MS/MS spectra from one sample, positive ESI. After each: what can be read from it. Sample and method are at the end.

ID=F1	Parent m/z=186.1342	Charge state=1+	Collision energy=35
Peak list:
57.0694;7 <C4H9+>
69.9013;4
70.0647;100 <C4H8N+>
102.9730;4
104.8916;3
112.0863;26 <C5H10N3+>
186.1341;7 <C7H16N5O+ (precursor)>
Call: Tentative composition C7H16N5O+. (p = 0.68). Observed at 664 s.

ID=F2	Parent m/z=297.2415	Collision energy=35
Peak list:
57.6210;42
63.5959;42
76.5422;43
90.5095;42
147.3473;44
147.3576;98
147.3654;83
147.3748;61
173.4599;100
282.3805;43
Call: The ion is C18H33O3+. A better scan would help confirm this. Much of the strong signal is not assigned to this ion. Observed at 666 s.

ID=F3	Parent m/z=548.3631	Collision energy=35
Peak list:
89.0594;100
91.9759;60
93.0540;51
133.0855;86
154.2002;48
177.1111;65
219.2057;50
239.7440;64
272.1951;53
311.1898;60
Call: Tentative composition C24H54NO12+. The call may need more than this one scan. The spectrum may be mixed. Observed at 669 s.

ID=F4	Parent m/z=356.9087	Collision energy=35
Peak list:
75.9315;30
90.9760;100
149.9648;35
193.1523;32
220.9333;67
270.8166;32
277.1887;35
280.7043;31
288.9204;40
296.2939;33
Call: Reads as inorganic or metal-containing ion. A better scan would help confirm this. (p = 0.78). Observed at 668 s.

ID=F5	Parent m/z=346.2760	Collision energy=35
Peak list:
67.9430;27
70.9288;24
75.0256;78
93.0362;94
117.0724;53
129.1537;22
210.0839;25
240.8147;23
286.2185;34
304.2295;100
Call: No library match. Candidate ion formulas, none certain: C19H40NO2S+ 0.15. Losses from the precursor: C3H6 to 304.2295. Observed at 670 s.

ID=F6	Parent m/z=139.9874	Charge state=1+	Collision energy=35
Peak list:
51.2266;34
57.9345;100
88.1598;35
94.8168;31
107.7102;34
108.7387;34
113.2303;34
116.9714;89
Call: Reads as inorganic or metal-containing ion. (p = 0.80). Observed at 669 s.

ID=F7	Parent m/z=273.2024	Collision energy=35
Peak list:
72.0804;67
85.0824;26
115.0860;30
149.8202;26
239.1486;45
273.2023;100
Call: Tentative composition C11H25N6O2+. A better scan would help confirm this. Observed at 667 s.

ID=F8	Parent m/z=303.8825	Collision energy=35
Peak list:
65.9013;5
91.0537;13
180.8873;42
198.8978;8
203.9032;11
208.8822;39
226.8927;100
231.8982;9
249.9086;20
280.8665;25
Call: Reads as inorganic or metal-containing ion. (p = 0.80). Observed at 669 s.

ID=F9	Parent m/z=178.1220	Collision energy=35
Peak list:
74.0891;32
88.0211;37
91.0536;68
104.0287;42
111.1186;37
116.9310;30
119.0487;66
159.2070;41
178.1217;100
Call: The ion is C11H16NO+. Observed at 665 s.

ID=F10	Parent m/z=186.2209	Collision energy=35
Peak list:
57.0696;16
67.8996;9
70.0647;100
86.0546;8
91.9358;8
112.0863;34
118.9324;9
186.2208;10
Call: The ion is C12H28N+. A better scan would help confirm this. The spectrum may be mixed. Observed at 665 s.

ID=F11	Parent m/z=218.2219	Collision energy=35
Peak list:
58.0648;32 <C3H8N+>
67.0037;21
84.0805;28 <C5H10N+>
86.0960;99 <C5H12N+>
102.0908;46 <C5H12NO+>
112.1114;57 <C7H14N+>
136.1053;19
136.8822;17
157.1693;100 <C9H21N2+>
161.8200;15
Call: Likely formula C11H27N3O ([M+H]+, ion C11H28N3O+). Class: Organonitrogen compounds. (p = 0.86). Observed at 670 s.

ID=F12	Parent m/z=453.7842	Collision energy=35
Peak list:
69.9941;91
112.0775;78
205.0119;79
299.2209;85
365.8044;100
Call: Reads as inorganic or metal-containing ion. A better scan would help confirm this. (p = 0.78) The spectrum may be mixed. Observed at 673 s.

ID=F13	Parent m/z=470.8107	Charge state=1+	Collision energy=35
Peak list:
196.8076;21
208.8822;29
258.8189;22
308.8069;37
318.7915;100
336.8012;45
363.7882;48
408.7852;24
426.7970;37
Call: Reads as inorganic or metal-containing ion. (p = 0.80). Observed at 669 s.

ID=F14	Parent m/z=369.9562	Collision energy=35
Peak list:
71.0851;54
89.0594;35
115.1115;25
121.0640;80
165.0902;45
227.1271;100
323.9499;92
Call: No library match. No confident formula. Losses from the precursor: CH2O2 to 323.9499. The spectrum may be mixed. Observed at 665 s.

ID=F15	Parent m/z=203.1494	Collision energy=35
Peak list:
61.9238;25
70.0647;100 <C4H8N+>
102.8851;22
112.0113;23
132.0736;21
203.1486;28 <C8H19N4O2+ (precursor)>
Call: Tentative composition C8H19N4O2+. (p = 0.54). Observed at 667 s.
Ranked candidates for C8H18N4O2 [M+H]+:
Arginine ethyl ester, CCOC(=O)C(N)CCCNC(=N)N (36%)
none of these (64%)

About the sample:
Source: Homo sapiens
Instrument: Obitrap ID-X Tribrid
Material: tibial bone
Method: HILIC, positive ESI, metabolomics
Decomposition stage: Fresh
Clinical group: deceased body donor
Time: 2-10 days (fresh, pre-placement)
Dataset: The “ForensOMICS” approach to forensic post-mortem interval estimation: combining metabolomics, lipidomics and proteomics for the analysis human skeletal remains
